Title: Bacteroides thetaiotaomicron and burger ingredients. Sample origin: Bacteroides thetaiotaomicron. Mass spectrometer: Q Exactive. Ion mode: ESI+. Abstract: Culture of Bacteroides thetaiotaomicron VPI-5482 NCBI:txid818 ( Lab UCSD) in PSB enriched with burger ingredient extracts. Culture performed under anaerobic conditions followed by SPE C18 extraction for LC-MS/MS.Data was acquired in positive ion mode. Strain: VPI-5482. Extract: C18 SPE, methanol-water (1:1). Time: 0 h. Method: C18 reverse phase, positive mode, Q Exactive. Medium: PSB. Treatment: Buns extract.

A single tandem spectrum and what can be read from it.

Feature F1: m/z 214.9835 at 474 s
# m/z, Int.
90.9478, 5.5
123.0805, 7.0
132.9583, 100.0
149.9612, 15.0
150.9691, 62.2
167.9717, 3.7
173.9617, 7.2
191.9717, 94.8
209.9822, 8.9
Reads as inorganic or metal-containing ion. Confidence 0.80.
